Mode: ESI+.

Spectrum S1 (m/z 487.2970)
strong (>30%): 487.3020 [C27H44NaO6+ precursor] 427.2812 [C25H40NaO4+ (loss of C2H4O2)]
medium (5-30%): 428.2849
weak (<5%): 135.1171 [C10H15+] 81.0698 [C6H9+] 147.1163 [C11H15+] 119.0843 93.0696 [C7H9+] 149.1324 [C11H17+] 123.1167 [C9H15+] 161.1312 429.2907 215.1816 109.1005
ID: C27H44NaO6+; most likely C27H44O6 as [M+Na]+. No structure assigned. This ion alone may not settle the call. Confidence 0.80. RT = 590 s

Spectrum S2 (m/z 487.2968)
strong (>30%): 487.3021 [C27H44NaO6+ precursor] 427.2806 [C25H40NaO4+ (loss of C2H4O2)]
medium (5-30%): 428.2849
weak (<5%): 81.0698 [C6H9+] 135.1159 [C10H15+] 469.2911 [C27H42NaO5+ (loss of H2O)] 107.0861 [C8H11+] 429.2862 133.1019 147.1149 109.1009 93.0699 427.2416 121.0995
ID: Best ion formula, uncertain: C27H44NaO6+. This ion alone may not settle the call. Confidence 0.73. RT = 593 s

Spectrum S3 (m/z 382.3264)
strong (>30%): 81.0696 [C6H9+] 95.0855 [C7H11+] 121.1009 [C9H13+] 69.0694 [C5H9+] 109.1009 [C8H13+] 149.1321 [C11H17+]
medium (5-30%): 107.0853 [C8H11+] 93.0699 [C7H9+] 135.1165 [C10H15+] 123.1165 [C9H15+] 83.0854 [C6H11+] 163.1479 [C12H19+] 161.1324 [C12H17+] 217.1946
ID: C23H44NO3+; most likely C23H40O3 as [M+NH4]+. No structure assigned. Class: Prenol lipids. Confidence 0.86. RT = 604 s

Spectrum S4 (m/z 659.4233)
strong (>30%): 109.1009 [C8H13+]
medium (5-30%): 213.1272 [C15H17O+] 147.0804 [C10H11O+] 149.0958 [C10H13O+] 199.1484 [C15H19+] 161.0958 [C11H13O+] 119.0854 [C9H11+] 173.1324 [C13H17+] 157.1014 [C12H13+] 135.0804 [C9H11O+] 197.1323 [C15H17+] 171.1162 [C13H15+] 185.1327 [C14H17+] 67.0537 [C5H7+]
ID: [M+H]+ of C42H58O6, probably Fucoxanthin, CC(=O)OC1CC(C)(C)C(=C=CC(C)=CC=CC(C)=CC=CC=C(C)C=CC=C(C)C(=O)CC23OC2(C)CC(O)CC3(C)C)C(C)(O)C1. Confidence 0.86. RT = 622 s.
Candidates for C42H58O6 [M+H]+, with the chance of each: Fucoxanthin, CC(=O)OC1CC(C)(C)C(=C=CC(C)=CC=CC(C)=CC=CC=C(C)C=CC=C(C)C(=O)CC23OC2(C)CC(O)CC3(C)C)C(C)(O)C1, p=0.86; not listed, p=0.14

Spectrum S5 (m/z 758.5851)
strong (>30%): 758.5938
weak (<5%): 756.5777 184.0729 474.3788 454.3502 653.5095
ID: Tentative formulas, best first: C46H80NO7+ (score 0.55, explains 100%). If right, neutral C46H79NO7, [M+H]+. If C46H80NO7+: main product ions: 653.5095 C42H69O5+, 474.3788 C26H52NO6+, 454.3502 C26H48NO5+. RT = 638 s

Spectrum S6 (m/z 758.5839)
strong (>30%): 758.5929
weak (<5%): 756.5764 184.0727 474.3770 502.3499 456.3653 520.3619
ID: Tentative formulas, best first: C46H80NO7+ (score 0.32, explains 100%). RT = 640 s

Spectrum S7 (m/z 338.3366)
strong (>30%): 83.0853 [C6H11+] 69.0694 [C5H9+] 57.0693 [C4H9+] 97.1009 [C7H13+] 81.0695 [C6H9+] 71.0851 [C5H11+] 55.0537 [C4H7+] 95.0854 [C7H11+]
medium (5-30%): 100.0753 [C5H10NO+] 85.1010 [C6H13+] 114.0910 [C6H12NO+] 86.0600 [C4H8NO+] 67.0537 [C5H7+] 135.1164 [C10H15+]
ID: Tentatively the lipid FA 22:1 amide (C22H43NO, [M+H]+). Confidence 0.51. RT = 664 s

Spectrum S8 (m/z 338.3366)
strong (>30%): 83.0853 [C6H11+] 69.0695 [C5H9+] 57.0693 [C4H9+] 71.0851 [C5H11+] 55.0537 [C4H7+] 97.1010 [C7H13+] 81.0696 [C6H9+] 95.0854 [C7H11+]
medium (5-30%): 85.1011 [C6H13+] 100.0755 [C5H10NO+] 67.0538 [C5H7+] 86.0600 [C4H8NO+] 93.0699 [C7H9+] 114.0911 [C6H12NO+]
ID: Tentatively the lipid FA 22:1 amide (C22H43NO, [M+H]+). Confidence 0.51. RT = 666 s

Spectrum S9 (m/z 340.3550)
strong (>30%): 83.0853 [C6H11+] 69.0694 [C5H9+] 57.0693 [C4H9+] 340.3568 [C22H46NO+ precursor] 97.1012 [C7H13+] 55.0538 [C4H7+] 71.0850 [C5H11+] 81.0695 [C6H9+]
medium (5-30%): 95.0850 [C7H11+] 100.0752 [C5H10NO+] 86.0597 [C4H8NO+] 67.0538 [C5H7+] 135.1167 [C10H15+] 114.0910 [C6H12NO+]
ID: Best ion formula, uncertain: C22H46NO+. Confidence 0.69. RT = 682 s.
Candidates for C22H45NO [M+H]+, with the chance of each: Docosanamide, CCCCCCCCCCCCCCCCCCCCCC(N)=O, p=0.15; not listed, p=0.85

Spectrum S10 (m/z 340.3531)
strong (>30%): 340.3566 [C22H46NO+ precursor] 83.0852 [C6H11+] 69.0694 [C5H9+] 57.0693 [C4H9+] 55.0537 [C4H7+] 97.1009 [C7H13+] 71.0852 [C5H11+] 81.0695 [C6H9+]
medium (5-30%): 95.0851 [C7H11+] 100.0753 [C5H10NO+] 114.0910 [C6H12NO+] 121.1010 [C9H13+] 86.0597 [C4H8NO+] 85.1013 [C6H13+]
ID: Best ion formula, uncertain: C22H46NO+. Confidence 0.69. RT = 685 s.
Candidates for C22H45NO [M+H]+, with the chance of each: Docosanamide, CCCCCCCCCCCCCCCCCCCCCC(N)=O, p=0.15; not listed, p=0.85

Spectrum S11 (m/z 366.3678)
strong (>30%): 83.0852 [C6H11+] 69.0697 [C5H9+] 97.1017 [C7H13+] 55.0534 [C4H7+] 57.0690 [C4H9+] 71.0852 [C5H11+] 100.0755 [C5H10NO+] 81.0696 [C6H9+]
medium (5-30%): 135.1160 [C10H15+] 111.1170 [C8H15+] 95.0852 [C7H11+] 107.0854 [C8H11+] 149.1320 [C11H17+] 85.1014 [C6H13+]
ID: C24H48NO+; most likely C24H47NO as [M+H]+. No structure assigned. Class: Fatty Acyls. Confidence 0.94. RT = 690 s

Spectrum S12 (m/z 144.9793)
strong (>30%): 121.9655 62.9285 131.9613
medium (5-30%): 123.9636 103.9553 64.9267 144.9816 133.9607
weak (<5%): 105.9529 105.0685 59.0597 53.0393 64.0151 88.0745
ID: Reads as inorganic or metal-containing ion. Confidence 0.80. RT = 720 s

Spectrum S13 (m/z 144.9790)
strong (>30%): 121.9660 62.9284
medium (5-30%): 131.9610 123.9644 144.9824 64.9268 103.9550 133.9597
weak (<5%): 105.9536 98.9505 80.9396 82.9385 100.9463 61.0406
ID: Reads as inorganic or metal-containing ion. Confidence 0.80. RT = 722 s

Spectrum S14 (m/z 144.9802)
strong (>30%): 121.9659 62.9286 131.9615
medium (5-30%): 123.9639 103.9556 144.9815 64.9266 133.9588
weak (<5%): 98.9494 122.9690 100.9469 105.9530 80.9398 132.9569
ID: Reads as inorganic or metal-containing ion. Confidence 0.80. RT = 725 s

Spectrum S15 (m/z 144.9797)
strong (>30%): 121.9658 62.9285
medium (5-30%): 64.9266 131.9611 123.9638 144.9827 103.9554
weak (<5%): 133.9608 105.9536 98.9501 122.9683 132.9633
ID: Reads as inorganic or metal-containing ion. Confidence 0.80. RT = 727 s

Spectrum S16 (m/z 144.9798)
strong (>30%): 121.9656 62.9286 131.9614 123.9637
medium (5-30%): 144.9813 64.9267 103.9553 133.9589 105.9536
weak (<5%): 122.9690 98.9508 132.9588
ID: Reads as inorganic or metal-containing ion. Confidence 0.80. RT = 730 s

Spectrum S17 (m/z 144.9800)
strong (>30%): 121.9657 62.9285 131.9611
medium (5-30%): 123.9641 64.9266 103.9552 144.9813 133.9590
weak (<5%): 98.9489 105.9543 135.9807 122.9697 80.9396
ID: Reads as inorganic or metal-containing ion. Confidence 0.80. RT = 731 s

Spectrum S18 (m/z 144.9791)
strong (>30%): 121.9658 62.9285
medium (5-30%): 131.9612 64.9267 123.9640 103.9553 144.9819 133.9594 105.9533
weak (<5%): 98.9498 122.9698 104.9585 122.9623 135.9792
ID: Reads as inorganic or metal-containing ion. Confidence 0.80. RT = 733 s

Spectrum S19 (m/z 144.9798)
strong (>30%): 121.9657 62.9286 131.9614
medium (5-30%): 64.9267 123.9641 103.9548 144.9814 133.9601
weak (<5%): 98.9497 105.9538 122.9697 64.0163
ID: Reads as inorganic or metal-containing ion. Confidence 0.80. RT = 734 s

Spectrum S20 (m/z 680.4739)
strong (>30%): 607.3911 [C38H56O4P+ (loss of C4H11N)] 551.3285 [C34H48O4P+ (loss of C8H19N)] 663.4542 [C42H64O4P+ (loss of NH3)] 608.3945 495.2653 [C30H40O4P+ (loss of C12H27N)]
medium (5-30%): 552.3330 664.4584 [C42H65O4P+•] 496.2696 609.3989
weak (<5%): 59.0488 [C3H7O+] 553.3358 665.4625 607.3524 439.2074
ID: [M+NH4]+ of C42H63O4P, probably Tris(2,4-di-tert-butylphenyl)phosphate, CC(C)(C)c1ccc(OP(=O)(Oc2ccc(C(C)(C)C)cc2C(C)(C)C)Oc2ccc(C(C)(C)C)cc2C(C)(C)C)c(C(C)(C)C)c1. Confidence 0.80. RT = 736 s.
Candidates for C42H63O4P [M+NH4]+, with the chance of each: Tris(2,4-di-tert-butylphenyl)phosphate, CC(C)(C)c1ccc(OP(=O)(Oc2ccc(C(C)(C)C)cc2C(C)(C)C)Oc2ccc(C(C)(C)C)cc2C(C)(C)C)c(C(C)(C)C)c1, p=0.80; not listed, p=0.20

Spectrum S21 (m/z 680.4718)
strong (>30%): 607.3904 [C38H56O4P+ (loss of C4H11N)] 551.3273 [C34H48O4P+ (loss of C8H19N)] 663.4525 [C42H64O4P+ (loss of NH3)] 608.3942 495.2648 [C30H40O4P+ (loss of C12H27N)]
medium (5-30%): 552.3309 664.4568 609.3959 496.2679 553.3339
weak (<5%): 59.0489 [C3H7O+] 665.4570 439.2024 57.0329
ID: [M+NH4]+ of C42H63O4P, probably Tris(2,4-di-tert-butylphenyl)phosphate, CC(C)(C)c1ccc(OP(=O)(Oc2ccc(C(C)(C)C)cc2C(C)(C)C)Oc2ccc(C(C)(C)C)cc2C(C)(C)C)c(C(C)(C)C)c1. Confidence 0.80. RT = 737 s.
Candidates for C42H63O4P [M+NH4]+, with the chance of each: Tris(2,4-di-tert-butylphenyl)phosphate, CC(C)(C)c1ccc(OP(=O)(Oc2ccc(C(C)(C)C)cc2C(C)(C)C)Oc2ccc(C(C)(C)C)cc2C(C)(C)C)c(C(C)(C)C)c1, p=0.80; not listed, p=0.20

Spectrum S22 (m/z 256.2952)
strong (>30%): 144.1745 [C9H22N+ (loss of C8H16)] 57.0693 [C4H9+ (loss of C13H29N)] 71.0853 [C5H11+ (loss of C12H27N)]
medium (5-30%): 89.0591 45.0335
weak (<5%): 87.0443 72.0891 58.0728 145.1796 109.1010 213.1479 107.0720 134.0887 125.0613
ID: Best ion formula, uncertain: C17H38N+. Confidence 0.80. RT = 741 s

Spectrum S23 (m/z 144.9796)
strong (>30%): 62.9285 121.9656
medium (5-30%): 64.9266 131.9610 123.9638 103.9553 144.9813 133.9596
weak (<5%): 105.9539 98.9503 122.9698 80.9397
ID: Reads as inorganic or metal-containing ion. Confidence 0.80. RT = 746 s

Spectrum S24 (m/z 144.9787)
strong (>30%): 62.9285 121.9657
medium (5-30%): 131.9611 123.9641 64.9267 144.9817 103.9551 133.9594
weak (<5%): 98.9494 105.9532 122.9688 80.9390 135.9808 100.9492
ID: Reads as inorganic or metal-containing ion. Confidence 0.80. RT = 747 s

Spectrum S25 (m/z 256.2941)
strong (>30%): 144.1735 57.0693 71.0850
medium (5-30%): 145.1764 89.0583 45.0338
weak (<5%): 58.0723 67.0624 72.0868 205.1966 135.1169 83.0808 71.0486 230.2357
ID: Low-mass fragments fit 45.0338 C2H5O+. RT = 749 s

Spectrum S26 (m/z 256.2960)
strong (>30%): 256.2990 [C17H38N+ precursor] 144.1742 [C9H22N+ (loss of C8H16)]
medium (5-30%): 57.0691 [C4H9+ (loss of C13H29N)] 71.0852 [C5H11+ (loss of C12H27N)]
weak (<5%): 145.1774 89.0602 58.0725 45.0337 59.0494 80.9474 55.0530 67.0545 133.0834 72.0812
ID: Best ion formula, uncertain: C17H38N+. Confidence 0.80. RT = 752 s

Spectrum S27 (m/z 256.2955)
strong (>30%): 256.2993 [C17H38N+ precursor] 144.1745 [C9H22N+ (loss of C8H16)]
medium (5-30%): 57.0692 [C4H9+ (loss of C13H29N)] 71.0851 [C5H11+ (loss of C12H27N)]
weak (<5%): 145.1785 89.0602 72.0887 58.0737 80.9468 45.0331 254.2815 133.0867 87.0460 155.9350
ID: Best ion formula, uncertain: C17H38N+. Confidence 0.80. RT = 753 s

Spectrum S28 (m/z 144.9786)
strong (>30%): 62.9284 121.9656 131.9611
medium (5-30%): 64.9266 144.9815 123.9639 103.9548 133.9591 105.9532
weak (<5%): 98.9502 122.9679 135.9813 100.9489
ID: Reads as inorganic or metal-containing ion. Confidence 0.80. RT = 755 s

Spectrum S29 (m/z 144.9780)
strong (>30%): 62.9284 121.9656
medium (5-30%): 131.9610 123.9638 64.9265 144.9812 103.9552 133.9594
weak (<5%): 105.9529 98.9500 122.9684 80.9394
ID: Reads as inorganic or metal-containing ion. Confidence 0.80. RT = 756 s

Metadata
Species: Taonia atomaria
MS platform: LCMS q-Tof
Preparation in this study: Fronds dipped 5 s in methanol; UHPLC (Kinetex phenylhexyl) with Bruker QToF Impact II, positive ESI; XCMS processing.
Run details: extract: methanol, 5 s dip; material: algal surface extract
Data set: Taonia atomaria surface metabolome 2017 monitoring
Accession: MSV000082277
